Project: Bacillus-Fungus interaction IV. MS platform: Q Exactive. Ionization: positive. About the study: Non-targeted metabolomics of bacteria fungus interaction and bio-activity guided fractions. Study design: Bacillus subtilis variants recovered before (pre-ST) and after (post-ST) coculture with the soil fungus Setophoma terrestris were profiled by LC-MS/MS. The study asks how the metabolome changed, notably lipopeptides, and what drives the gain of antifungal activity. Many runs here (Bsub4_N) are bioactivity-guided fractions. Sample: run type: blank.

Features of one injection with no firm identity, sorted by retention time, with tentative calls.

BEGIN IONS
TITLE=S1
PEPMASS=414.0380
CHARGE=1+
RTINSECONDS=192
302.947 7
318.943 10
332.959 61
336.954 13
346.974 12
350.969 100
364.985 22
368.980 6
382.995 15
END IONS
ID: Reads as inorganic or metal-containing ion. (p = 0.80)

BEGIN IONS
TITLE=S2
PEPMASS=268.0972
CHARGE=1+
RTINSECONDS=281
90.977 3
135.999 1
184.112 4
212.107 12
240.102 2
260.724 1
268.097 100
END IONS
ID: The ion is C16H14NO3+. Class: Coumarins and derivatives. (p = 1.00).
Annotated peaks: 184.112 C13H14N+; 212.107 C14H14NO+; 240.102 C15H14NO2+; 268.097 precursor
Possible structures (probability): Coumarin 343, O=C(O)c1cc2cc3c4c(c2oc1=O)CCCN4CCC3 as [M+H-H2O]+, p=30%; Cc1cc(=O)oc2c1c(=O)n1c3c(cccc23)CCC1 as [M+H]+, p=4%; not listed, p=66%

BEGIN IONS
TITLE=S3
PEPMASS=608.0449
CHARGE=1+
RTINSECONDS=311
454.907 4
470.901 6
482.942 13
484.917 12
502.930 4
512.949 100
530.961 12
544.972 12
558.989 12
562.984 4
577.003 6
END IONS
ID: Reads as inorganic or metal-containing ion. (p = 0.80)

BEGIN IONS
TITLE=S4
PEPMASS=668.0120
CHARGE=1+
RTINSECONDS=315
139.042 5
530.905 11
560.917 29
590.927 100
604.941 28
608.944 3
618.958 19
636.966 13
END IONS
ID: Reads as inorganic or metal-containing ion. (p = 0.80)

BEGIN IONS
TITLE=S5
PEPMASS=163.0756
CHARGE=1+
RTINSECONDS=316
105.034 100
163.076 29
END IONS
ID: Likely formula C10H10O2 ([M+H]+, ion C10H11O2+). (p = 0.89).
Annotated peaks: 105.034 C7H5O+; 163.076 precursor
Possible structures for C10H10O2 [M+H]+ (probability): Allyl benzoate, C=CCOC(=O)c1ccccc1, p=31%; Benzoylacetone, CC(=O)CC(=O)c1ccccc1, p=20%; 1-(7-methoxycyclohepta-1,3,4,6-tetraen-1-yl)ethanone, COC1=CC=C=CC=C1C(C)=O, p=15%; not listed, p=34%

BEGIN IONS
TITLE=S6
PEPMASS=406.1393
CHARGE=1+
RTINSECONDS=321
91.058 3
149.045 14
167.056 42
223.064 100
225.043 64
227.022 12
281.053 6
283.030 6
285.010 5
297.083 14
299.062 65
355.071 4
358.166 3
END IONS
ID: Reads as siloxane background ion. (p = 0.95)

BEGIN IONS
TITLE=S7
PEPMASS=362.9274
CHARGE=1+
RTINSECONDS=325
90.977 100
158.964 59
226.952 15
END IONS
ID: Likely salt cluster ion: C5H5O10Na6+. (p = 0.94)

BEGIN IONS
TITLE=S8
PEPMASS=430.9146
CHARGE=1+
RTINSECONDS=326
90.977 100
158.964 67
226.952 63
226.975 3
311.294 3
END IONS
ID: Likely salt cluster ion: C6H6O12Na7+. (p = 0.84)

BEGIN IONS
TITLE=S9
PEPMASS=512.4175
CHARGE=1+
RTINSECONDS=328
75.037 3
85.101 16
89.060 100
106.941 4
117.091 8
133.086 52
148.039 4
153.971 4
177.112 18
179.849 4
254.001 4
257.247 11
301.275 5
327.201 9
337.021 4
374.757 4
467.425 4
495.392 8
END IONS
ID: [M+NH4]+ of C26H54O8; a weak lead is Dodecylheptaglycol, CCCCCCCCCCCCOCCOCCOCCOCCOCCOCCOCCO or something close to it. Class: Organooxygen compounds. (p = 0.69).
Annotated peaks: 85.101 C6H13+; 89.060 C4H9O2+; 117.091 C6H13O2+; 133.086 C6H13O3+; 177.112 C8H17O4+; 257.247 C16H33O2+; 327.201 C14H31O8+; 495.392 C26H55O8+
Possible structures for C26H54O8 [M+NH4]+ (probability): Dodecylheptaglycol, CCCCCCCCCCCCOCCOCCOCCOCCOCCOCCOCCO, p=69%; not listed, p=31%

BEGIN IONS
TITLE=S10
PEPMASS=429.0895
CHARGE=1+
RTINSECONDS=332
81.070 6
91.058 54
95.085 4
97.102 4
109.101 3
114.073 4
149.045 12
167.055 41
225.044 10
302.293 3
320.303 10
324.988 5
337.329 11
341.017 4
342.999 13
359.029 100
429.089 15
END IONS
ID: Reads as siloxane background ion. (p = 0.95)

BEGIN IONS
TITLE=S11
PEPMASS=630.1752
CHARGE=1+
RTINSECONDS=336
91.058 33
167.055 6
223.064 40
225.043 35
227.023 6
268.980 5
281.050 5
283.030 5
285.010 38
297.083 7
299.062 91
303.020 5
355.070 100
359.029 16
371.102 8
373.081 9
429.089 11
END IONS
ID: Reads as siloxane background ion. (p = 0.95)

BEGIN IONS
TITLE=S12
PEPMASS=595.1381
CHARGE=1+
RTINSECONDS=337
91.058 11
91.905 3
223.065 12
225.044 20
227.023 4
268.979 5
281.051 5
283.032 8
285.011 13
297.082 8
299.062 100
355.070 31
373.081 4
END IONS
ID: Reads as siloxane background ion. (p = 0.95)

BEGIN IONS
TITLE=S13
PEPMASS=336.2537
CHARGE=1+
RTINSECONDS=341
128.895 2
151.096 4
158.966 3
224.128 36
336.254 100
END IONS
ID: Likely formula C20H33NO3 ([M+H]+, ion C20H34NO3+). (p = 0.80).
Annotated peaks: 224.128 C12H18NO3+; 336.254 precursor

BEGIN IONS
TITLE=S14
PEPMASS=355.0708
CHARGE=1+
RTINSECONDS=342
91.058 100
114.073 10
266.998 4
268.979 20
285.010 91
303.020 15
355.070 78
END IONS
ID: Reads as siloxane background ion. (p = 0.95)

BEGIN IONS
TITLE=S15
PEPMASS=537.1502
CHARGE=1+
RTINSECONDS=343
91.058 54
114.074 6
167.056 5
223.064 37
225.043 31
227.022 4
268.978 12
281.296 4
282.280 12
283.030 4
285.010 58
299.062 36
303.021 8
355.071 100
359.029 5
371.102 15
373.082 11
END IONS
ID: Reads as siloxane background ion. (p = 0.95)

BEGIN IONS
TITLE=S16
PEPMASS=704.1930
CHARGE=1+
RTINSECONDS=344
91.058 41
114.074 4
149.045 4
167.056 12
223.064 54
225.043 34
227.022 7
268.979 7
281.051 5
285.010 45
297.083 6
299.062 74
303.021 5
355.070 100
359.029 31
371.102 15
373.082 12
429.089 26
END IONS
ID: Reads as siloxane background ion. (p = 0.95)

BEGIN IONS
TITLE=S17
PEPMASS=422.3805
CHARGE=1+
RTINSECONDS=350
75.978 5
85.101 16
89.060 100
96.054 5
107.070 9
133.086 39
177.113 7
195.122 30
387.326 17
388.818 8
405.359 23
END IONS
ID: No confident formula. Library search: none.

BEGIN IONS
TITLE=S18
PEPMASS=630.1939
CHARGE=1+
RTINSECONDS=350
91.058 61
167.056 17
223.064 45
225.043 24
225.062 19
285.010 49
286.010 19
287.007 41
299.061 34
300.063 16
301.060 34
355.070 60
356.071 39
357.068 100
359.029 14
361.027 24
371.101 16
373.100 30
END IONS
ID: No confident formula. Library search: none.

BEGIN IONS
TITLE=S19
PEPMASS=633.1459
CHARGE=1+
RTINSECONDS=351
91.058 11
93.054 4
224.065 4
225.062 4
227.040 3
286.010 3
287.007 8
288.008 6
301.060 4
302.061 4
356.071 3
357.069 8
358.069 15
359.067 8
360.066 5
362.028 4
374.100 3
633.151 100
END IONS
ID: No confident formula. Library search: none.

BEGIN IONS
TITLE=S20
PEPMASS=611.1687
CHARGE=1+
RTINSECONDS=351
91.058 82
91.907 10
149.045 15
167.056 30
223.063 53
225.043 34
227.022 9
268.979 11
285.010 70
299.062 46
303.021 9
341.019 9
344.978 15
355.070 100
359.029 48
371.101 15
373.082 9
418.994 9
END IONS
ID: Reads as siloxane background ion. (p = 0.95)

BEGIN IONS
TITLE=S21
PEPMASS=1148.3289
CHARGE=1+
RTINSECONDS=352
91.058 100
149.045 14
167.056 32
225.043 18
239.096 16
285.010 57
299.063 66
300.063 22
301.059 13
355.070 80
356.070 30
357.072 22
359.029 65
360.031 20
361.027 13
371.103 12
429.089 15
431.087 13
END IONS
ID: Reads as siloxane background ion. (p = 0.95)

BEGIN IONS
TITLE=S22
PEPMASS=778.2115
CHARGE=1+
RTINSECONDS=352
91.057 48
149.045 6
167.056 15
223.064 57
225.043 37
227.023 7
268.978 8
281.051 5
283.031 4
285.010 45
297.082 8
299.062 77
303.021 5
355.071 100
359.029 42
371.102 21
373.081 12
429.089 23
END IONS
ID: Reads as siloxane background ion. (p = 0.95)

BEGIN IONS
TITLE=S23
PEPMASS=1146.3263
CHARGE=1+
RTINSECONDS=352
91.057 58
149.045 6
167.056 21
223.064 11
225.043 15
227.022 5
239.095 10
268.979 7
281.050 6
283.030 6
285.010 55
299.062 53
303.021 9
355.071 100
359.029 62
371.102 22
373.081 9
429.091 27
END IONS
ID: Reads as siloxane background ion. (p = 0.95)

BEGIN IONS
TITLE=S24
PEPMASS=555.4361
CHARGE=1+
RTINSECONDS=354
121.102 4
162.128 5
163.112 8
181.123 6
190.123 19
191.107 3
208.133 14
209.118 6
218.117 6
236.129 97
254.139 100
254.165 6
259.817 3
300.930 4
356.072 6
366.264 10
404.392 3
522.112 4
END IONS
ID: Tentative composition C31H59N2O6+. (p = 0.57).
Annotated peaks: 121.102 C9H13+; 162.128 C11H16N+; 163.112 C11H15O+; 181.123 C11H17O2+; 190.123 C12H16NO+; 208.133 C12H18NO2+; 209.118 C12H17O3+; 218.117 C13H16NO2+; 236.129 C13H18NO3+; 254.139 C13H20NO4+; 366.264 C21H36NO4+

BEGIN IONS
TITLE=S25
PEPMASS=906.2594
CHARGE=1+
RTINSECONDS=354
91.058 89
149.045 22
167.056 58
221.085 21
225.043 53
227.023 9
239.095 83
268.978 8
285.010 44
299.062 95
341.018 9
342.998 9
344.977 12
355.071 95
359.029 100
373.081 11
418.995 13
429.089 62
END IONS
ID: Reads as siloxane background ion. (p = 0.95)
